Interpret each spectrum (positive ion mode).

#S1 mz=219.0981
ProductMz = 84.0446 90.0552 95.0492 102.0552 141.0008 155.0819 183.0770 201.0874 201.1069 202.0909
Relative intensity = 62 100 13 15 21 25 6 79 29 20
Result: [M+H]+ of C8H14N2O5; probably r-glutamyl alanine, CC(NC(=O)C(N)CCC(=O)O)C(=O)O or a near isomer. Likely class: Carboxylic acids and derivatives. Confidence 0.73. It comes off at 8.9 min. Energy setting: 30.
Structure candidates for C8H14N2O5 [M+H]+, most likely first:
  r-glutamyl alanine, CC(NC(=O)C(N)CCC(=O)O)C(=O)O, p=73%
  none of these, p=27%
Fragment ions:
  84.0446 C4H6NO+
  90.0552 C3H8NO2+
  95.0492 C6H7O+
  102.0552 C4H8NO2+
  155.0819 C7H11N2O2+
  183.0770 C8H11N2O3+
  201.0874 C8H13N2O4+

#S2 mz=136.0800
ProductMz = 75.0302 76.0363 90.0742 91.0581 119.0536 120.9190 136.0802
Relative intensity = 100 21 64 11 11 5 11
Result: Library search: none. No formula scored well. Neutral losses: NH3 to 119.0536, CH3NO to 91.0581, CH2O2 to 90.0742. It comes off at 8.9 min. Energy setting: 30.

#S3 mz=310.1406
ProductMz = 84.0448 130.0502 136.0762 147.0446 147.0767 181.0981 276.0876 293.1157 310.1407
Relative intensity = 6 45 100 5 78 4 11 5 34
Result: [M+H]+ of C14H19N3O5; probably tyrosylglutamine, NC(=O)CCC(NC(=O)C(N)Cc1ccc(O)cc1)C(=O)O or a near isomer. Likely class: Carboxylic acids and derivatives. Confidence 0.77. It comes off at 8.6 min. Energy setting: 30.
Structure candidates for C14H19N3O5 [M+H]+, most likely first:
  tyrosylglutamine, NC(=O)CCC(NC(=O)C(N)Cc1ccc(O)cc1)C(=O)O, p=77%
  none of these, p=23%
Fragment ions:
  84.0448 C4H6NO+
  130.0502 C5H8NO3+
  136.0762 C8H10NO+
  147.0446 C9H7O2+
  147.0767 C5H11N2O3+
  310.1407 C14H20N3O5+ precursor

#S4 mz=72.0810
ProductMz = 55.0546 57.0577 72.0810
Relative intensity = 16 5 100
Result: Composition C4H10N+; not identified further. Possibly formed in the source. Confidence 1.00. It comes off at 8.8 min. Energy setting: 30.
Fragment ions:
  55.0546 C4H7+
  72.0810 C4H10N+ precursor

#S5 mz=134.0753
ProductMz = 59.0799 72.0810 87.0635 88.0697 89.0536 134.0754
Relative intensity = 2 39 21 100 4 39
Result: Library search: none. No formula scored well. Neutral losses: CH2O2 to 88.0697. Low-mass fragments fit 72.0810 C4H10N+. It comes off at 8.7 min. Energy setting: 30.

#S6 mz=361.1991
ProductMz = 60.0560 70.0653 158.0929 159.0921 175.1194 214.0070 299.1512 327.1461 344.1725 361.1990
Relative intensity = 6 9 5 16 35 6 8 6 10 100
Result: [M+H]+ of C17H24N6O3; a weak lead is tryptophylarginine, NC(N)=NCCCC(NC(=O)C(N)Cc1c[nH]c2ccccc12)C(=O)O or something close to it. Confidence 0.52. It comes off at 8.9 min. Energy setting: 30.
Structure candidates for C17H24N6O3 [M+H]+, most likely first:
  N=C(N)NCCCC(N)C(=O)NC(Cc1c[nH]c2ccccc12)C(=O)O, p=23%
  tryptophylarginine, NC(N)=NCCCC(NC(=O)C(N)Cc1c[nH]c2ccccc12)C(=O)O, p=16%
  NC(N)=NCCCC(N)C(=O)OC(=O)C(N)Cc1c[nH]c2ccccc12, p=9%
  none of these, p=52%
Fragment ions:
  70.0653 C4H8N+
  158.0929 C6H12N3O2+
  159.0921 C10H11N2+
  175.1194 C6H15N4O2+
  299.1512 C16H19N4O2+
  344.1725 C17H22N5O3+
  361.1990 C17H25N6O3+ precursor

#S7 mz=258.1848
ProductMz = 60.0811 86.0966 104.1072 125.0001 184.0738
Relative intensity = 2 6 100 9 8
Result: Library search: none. No formula scored well. Low-mass fragments fit 104.1072 C5H14NO+, 86.0966 C5H12N+. The spectrum may be mixed. It comes off at 8.7 min. Energy setting: 30.

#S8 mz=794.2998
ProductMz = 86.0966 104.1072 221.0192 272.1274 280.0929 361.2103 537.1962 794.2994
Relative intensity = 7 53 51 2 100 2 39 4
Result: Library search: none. No formula scored well. Low-mass fragments fit 104.1072 C5H14NO+, 86.0966 C5H12N+. It comes off at 8.7 min. Energy setting: 30.

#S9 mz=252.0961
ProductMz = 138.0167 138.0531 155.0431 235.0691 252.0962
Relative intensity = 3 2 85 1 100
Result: [M+Na]+ of C9H15N3O4; probably prolylasparagine, NC(=O)CC(NC(=O)C1CCCN1)C(=O)O or a near isomer. Confidence 0.75. It comes off at 8.8 min. Energy setting: 30.
Structure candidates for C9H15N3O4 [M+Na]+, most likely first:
  prolylasparagine, NC(=O)CC(NC(=O)C1CCCN1)C(=O)O, p=75%
  none of these, p=25%
Fragment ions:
  155.0431 C4H8N2NaO3+
  252.0962 C9H15N3NaO4+ precursor

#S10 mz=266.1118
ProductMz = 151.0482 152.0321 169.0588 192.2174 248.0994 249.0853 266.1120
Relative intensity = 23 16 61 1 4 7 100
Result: [M+Na]+ of C10H17N3O4; probably Pro-Gln, NC(=O)CCC(NC(=O)C1CCCN1)C(=O)O or a near isomer. Likely class: Carboxylic acids and derivatives. This scan alone may not settle the call. Confidence 0.70. It comes off at 8.6 min. Energy setting: 30.
Structure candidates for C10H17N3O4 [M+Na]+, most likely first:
  Pro-Gln, NC(=O)CCC(NC(=O)C1CCCN1)C(=O)O, p=70%
  none of these, p=30%
Fragment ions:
  151.0482 C5H8N2NaO2+
  152.0321 C5H7NNaO3+
  169.0588 C5H10N2NaO3+
  249.0853 C10H14N2NaO4+
  266.1120 C10H17N3NaO4+ precursor

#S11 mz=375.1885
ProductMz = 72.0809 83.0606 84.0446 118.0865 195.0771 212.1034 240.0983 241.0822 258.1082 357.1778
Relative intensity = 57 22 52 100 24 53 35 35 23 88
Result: [M+H]+ of C15H26N4O7; a weak lead is Gln-Glu-Val, CC(C)C(NC(=O)C(CCC(=O)O)NC(=O)C(N)CCC(N)=O)C(=O)O or something close to it. Confidence 0.51. It comes off at 8.7 min. Energy setting: 30.
Structure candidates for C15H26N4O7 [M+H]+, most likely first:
  Gln-Glu-Val, CC(C)C(NC(=O)C(CCC(=O)O)NC(=O)C(N)CCC(N)=O)C(=O)O, p=35%
  Glu-Gln-Val, CC(C)C(NC(=O)C(CCC(N)=O)NC(=O)C(N)CCC(=O)O)C(=O)O, p=9%
  none of these, p=56%
Fragment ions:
  72.0809 C4H10N+
  83.0606 C4H7N2+
  84.0446 C4H6NO+
  118.0865 C5H12NO2+
  195.0771 C9H11N2O3+
  212.1034 C9H14N3O3+
  240.0983 C10H14N3O4+
  241.0822 C10H13N2O5+
  258.1082 C10H16N3O5+
  357.1778 C15H25N4O6+

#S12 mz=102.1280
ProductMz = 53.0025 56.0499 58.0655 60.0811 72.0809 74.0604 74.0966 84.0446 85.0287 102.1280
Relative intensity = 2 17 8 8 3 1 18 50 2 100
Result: Ion C6H16N+, likely [M+H]+ of C6H15N; structure open. It comes off at 8.9 min. Energy setting: 30.

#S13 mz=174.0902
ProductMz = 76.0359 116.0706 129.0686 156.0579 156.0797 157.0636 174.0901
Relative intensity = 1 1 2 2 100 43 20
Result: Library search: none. No formula scored well. Neutral losses: NH3 to 157.0636, H2O to 156.0797. It comes off at 8.8 min. Energy setting: 30.

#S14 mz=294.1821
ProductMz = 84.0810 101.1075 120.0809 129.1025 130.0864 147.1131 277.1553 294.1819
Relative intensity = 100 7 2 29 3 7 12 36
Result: [M+H]+ of C15H23N3O3; a weak lead is Lysylphenylalanine, NCCCCC(N)C(=O)NC(Cc1ccccc1)C(=O)O or something close to it. Confidence 0.59. It comes off at 8.9 min. Energy setting: 30.
Structure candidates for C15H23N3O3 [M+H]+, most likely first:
  Lysylphenylalanine, NCCCCC(N)C(=O)NC(Cc1ccccc1)C(=O)O, p=59%
  phenylalanyllysine, NCCCCC(NC(=O)C(N)Cc1ccccc1)C(=O)O, p=6%
  none of these, p=35%
Fragment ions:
  84.0810 C5H10N+
  101.1075 C5H13N2+
  129.1025 C6H13N2O+
  147.1131 C6H15N2O2+
  277.1553 C15H21N2O3+
  294.1819 C15H24N3O3+ precursor

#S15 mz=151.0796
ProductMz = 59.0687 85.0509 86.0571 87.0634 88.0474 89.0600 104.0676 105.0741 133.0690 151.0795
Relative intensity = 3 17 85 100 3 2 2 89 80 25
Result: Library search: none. No formula scored well. Neutral losses: H2O to 133.0690, CH2O2 to 105.0741, CH2O2 + H2O to 87.0634. It comes off at 8.9 min. Energy setting: 30.

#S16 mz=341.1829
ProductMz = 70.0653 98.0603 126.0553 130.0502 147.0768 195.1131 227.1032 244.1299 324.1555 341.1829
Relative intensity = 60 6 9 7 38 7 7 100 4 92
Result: [M+H]+ of C15H24N4O5; probably Pro-Pro-Gln, NC(=O)CCC(NC(=O)C1CCCN1C(=O)C1CCCN1)C(=O)O or a near isomer. Confidence 0.73. It comes off at 8.6 min. Energy setting: 30.
Structure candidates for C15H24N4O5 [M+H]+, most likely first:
  Pro-Pro-Gln, NC(=O)CCC(NC(=O)C1CCCN1C(=O)C1CCCN1)C(=O)O, p=73%
  none of these, p=27%
Fragment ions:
  70.0653 C4H8N+
  98.0603 C5H8NO+
  126.0553 C6H8NO2+
  130.0502 C5H8NO3+
  147.0768 C5H11N2O3+
  195.1131 C10H15N2O2+
  227.1032 C10H15N2O4+
  244.1299 C10H18N3O4+
  341.1829 C15H25N4O5+ precursor

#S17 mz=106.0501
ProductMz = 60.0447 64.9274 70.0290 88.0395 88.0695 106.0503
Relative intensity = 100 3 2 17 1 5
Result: Likely SERINE, NC(CO)C(=O)O (C3H7NO3, [M+H]+). Confidence 0.82. It comes off at 8.8 min. Energy setting: 30.
Structure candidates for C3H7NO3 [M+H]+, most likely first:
  SERINE, NC(CO)C(=O)O, p=82%
  none of these, p=18%
Fragment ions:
  60.0447 C2H6NO+
  88.0395 C3H6NO2+
  106.0503 C3H8NO3+ precursor

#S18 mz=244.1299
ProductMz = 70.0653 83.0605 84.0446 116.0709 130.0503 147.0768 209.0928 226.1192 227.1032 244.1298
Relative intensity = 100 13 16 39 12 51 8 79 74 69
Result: [M+H]+ of C10H17N3O4; a weak lead is glutaminylproline, NC(=O)CCC(N)C(=O)N1CCCC1C(=O)O or something close to it. Confidence 0.60. It comes off at 8.8 min. Energy setting: 30.
Structure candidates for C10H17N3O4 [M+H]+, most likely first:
  glutaminylproline, NC(=O)CCC(N)C(=O)N1CCCC1C(=O)O, p=60%
  none of these, p=40%
Fragment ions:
  70.0653 C4H8N+
  83.0605 C4H7N2+
  84.0446 C4H6NO+
  116.0709 C5H10NO2+
  130.0503 C5H8NO3+
  147.0768 C5H11N2O3+
  209.0928 C10H13N2O3+
  226.1192 C10H16N3O3+
  227.1032 C10H15N2O4+
  244.1298 C10H18N3O4+ precursor

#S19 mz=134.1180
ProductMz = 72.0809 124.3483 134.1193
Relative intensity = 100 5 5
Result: Ion C6H16NO2+, likely [M+H]+ of C6H15NO2; structure open. This scan alone may not settle the call. Confidence 0.80. It comes off at 8.6 min. Energy setting: 30.
Structure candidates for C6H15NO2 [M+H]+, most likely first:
  2-(2-(Dimethylamino)ethoxy)ethanol, CN(C)CCOCCO, p=12%
  2-(3-amino-2-methylpropoxy)ethanol, CC(CN)COCCO, p=3%
  none of these, p=85%
Fragment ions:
  72.0809 C4H10N+
  134.1193 C6H16NO2+ precursor

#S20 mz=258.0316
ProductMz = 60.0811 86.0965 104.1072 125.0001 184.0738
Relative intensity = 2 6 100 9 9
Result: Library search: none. No formula scored well. The spectrum may be mixed. It comes off at 8.7 min. Energy setting: 30.

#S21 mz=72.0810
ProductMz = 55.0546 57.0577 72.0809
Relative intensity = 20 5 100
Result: Composition C4H10N+; not identified further. Possibly formed in the source. Confidence 1.00. It comes off at 8.6 min. Energy setting: 30.
Fragment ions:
  55.0546 C4H7+
  72.0809 C4H10N+ precursor

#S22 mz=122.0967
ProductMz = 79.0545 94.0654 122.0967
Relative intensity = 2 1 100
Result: Ion C8H12N+, likely [M+H]+ of C8H11N; structure open. This scan alone may not settle the call. Confidence 0.89. It comes off at 8.7 min. Energy setting: 30.
Structure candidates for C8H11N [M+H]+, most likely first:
  5-Ethyl-2-methylpyridine, CCc1ccc(C)nc1, p=34%
  4-ethylaniline, CCc1ccc(N)cc1, p=11%
  2-Ethyl-5-methylpyridine, CCc1ccc(C)cn1, p=7%
  none of these, p=48%
Fragment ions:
  79.0545 C6H7+
  94.0654 C6H8N+
  122.0967 C8H12N+ precursor

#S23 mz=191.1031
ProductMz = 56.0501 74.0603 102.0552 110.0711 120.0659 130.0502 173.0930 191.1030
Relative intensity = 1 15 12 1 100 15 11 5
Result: [M+H]+ of C7H14N2O4; a weak lead is alanyl-threonine, CC(N)C(=O)NC(C(=O)O)C(C)O or something close to it. Confidence 0.53. It comes off at 8.8 min. Energy setting: 30.
Structure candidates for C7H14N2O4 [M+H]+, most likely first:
  alanyl-threonine, CC(N)C(=O)NC(C(=O)O)C(C)O, p=53%
  none of these, p=47%
Fragment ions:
  74.0603 C3H8NO+
  102.0552 C4H8NO2+
  120.0659 C4H10NO3+
  130.0502 C5H8NO3+
  173.0930 C7H13N2O3+
  191.1030 C7H15N2O4+ precursor

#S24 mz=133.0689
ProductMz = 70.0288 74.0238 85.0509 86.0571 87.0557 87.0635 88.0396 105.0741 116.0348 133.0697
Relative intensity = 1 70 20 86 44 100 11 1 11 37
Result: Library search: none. No formula scored well. Neutral losses: CH2O2 to 87.0635. The spectrum may be mixed. It comes off at 8.9 min. Energy setting: 30.

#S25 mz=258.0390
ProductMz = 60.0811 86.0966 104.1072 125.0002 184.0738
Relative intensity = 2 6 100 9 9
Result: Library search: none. No formula scored well. The spectrum may be mixed. It comes off at 8.7 min. Energy setting: 30.

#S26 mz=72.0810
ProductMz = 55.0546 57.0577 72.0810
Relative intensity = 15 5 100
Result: Composition C4H10N+; not identified further. Possibly formed in the source. Confidence 1.00. It comes off at 8.7 min. Energy setting: 30.
Fragment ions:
  55.0546 C4H7+
  72.0810 C4H10N+ precursor

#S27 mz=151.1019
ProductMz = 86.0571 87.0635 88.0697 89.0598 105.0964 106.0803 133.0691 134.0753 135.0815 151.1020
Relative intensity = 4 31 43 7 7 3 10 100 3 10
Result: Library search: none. No formula scored well. Neutral losses: NH3 to 134.0753. It comes off at 8.8 min. Energy setting: 30.

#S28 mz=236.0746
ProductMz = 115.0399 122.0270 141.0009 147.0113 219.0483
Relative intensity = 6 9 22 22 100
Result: Likely Diphenylsulfone, O=S(=O)(c1ccccc1)c1ccccc1 (C12H10O2S, [M+NH4]+). This scan alone may not settle the call. Confidence 0.86. It comes off at 8.6 min. Energy setting: 30.
Structure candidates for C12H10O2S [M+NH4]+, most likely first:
  Diphenylsulfone, O=S(=O)(c1ccccc1)c1ccccc1, p=86%
  none of these, p=14%
Fragment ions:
  141.0009 C6H5O2S+
  219.0483 C12H11O2S+

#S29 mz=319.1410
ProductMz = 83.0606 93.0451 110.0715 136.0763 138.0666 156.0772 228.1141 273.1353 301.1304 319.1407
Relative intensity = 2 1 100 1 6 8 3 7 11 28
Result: [M+H]+ of C15H18N4O4; a weak lead is histidyltyrosine, NC(Cc1cnc[nH]1)C(=O)NC(Cc1ccc(O)cc1)C(=O)O or something close to it. Confidence 0.52. It comes off at 8.9 min. Energy setting: 30.
Structure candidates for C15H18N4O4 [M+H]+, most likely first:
  histidyltyrosine, NC(Cc1cnc[nH]1)C(=O)NC(Cc1ccc(O)cc1)C(=O)O, p=35%
  none of these, p=65%
Fragment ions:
  110.0715 C5H8N3+
  138.0666 C6H8N3O+
  156.0772 C6H10N3O2+
  273.1353 C14H17N4O2+
  301.1304 C15H17N4O3+
  319.1407 C15H19N4O4+ precursor

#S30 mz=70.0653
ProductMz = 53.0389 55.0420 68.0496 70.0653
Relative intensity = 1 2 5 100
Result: Composition C4H8N+; not identified further. It comes off at 8.6 min. Energy setting: 30.

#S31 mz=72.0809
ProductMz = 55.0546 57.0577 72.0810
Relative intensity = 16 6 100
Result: Composition C4H10N+; not identified further. Possibly formed in the source. Confidence 1.00. It comes off at 8.9 min. Energy setting: 30.
Fragment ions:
  55.0546 C4H7+
  72.0810 C4H10N+ precursor

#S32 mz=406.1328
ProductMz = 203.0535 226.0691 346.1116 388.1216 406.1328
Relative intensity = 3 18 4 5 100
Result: Ion C14H25NNaO11+, likely [M+Na]+ of C14H25NO11; structure open. Likely class: Organooxygen compounds. Confidence 1.00. It comes off at 8.8 min. Energy setting: 30.
Structure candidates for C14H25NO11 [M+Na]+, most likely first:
  CC(=O)NC1C(OC(C(O)CO)C(O)C(O)C=O)OC(CO)C(O)C1O, p=11%
  Glycan Lacto-N-biose, CC(=O)NC1C(O)OC(CO)C(O)C1OC1OC(CO)C(O)C(O)C1O, p=4%
  CC(=O)NC1C(OCC(O)C(O)C(O)C(O)C=O)OC(CO)C(O)C1O, p=3%
  none of these, p=82%
Fragment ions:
  203.0535 C6H12NaO6+
  226.0691 C8H13NNaO5+
  346.1116 C12H21NNaO9+
  388.1216 C14H23NNaO10+
  406.1328 C14H25NNaO11+ precursor

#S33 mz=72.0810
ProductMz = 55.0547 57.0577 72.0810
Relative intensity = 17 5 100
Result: Composition C4H10N+; not identified further. Possibly formed in the source. Confidence 1.00. It comes off at 8.8 min. Energy setting: 30.
Fragment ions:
  55.0547 C4H7+
  72.0810 C4H10N+ precursor

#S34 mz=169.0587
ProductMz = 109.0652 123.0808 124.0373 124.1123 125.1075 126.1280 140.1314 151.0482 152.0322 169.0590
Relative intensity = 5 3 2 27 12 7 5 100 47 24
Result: Likely Glutamine, NC(=O)CCC(N)C(=O)O (C5H10N2O3, [M+Na]+). Confidence 0.86. It comes off at 8.8 min. Energy setting: 30.
Structure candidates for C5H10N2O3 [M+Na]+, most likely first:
  Glutamine, NC(=O)CCC(N)C(=O)O, p=86%
  Isoglutamine, NC(=O)C(N)CCC(=O)O, p=3%
  none of these, p=11%
Fragment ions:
  151.0482 C5H8N2NaO2+
  152.0322 C5H7NNaO3+
  169.0590 C5H10N2NaO3+ precursor

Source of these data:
Organism: Homo sapiens
Acquired on: Thermo Q Exactive Plus Orbitrap
Time: time point 17
Method: HILIC, positive mode
Material: jejunum lumen supernatant
This injection: factor: Time point 17
Study: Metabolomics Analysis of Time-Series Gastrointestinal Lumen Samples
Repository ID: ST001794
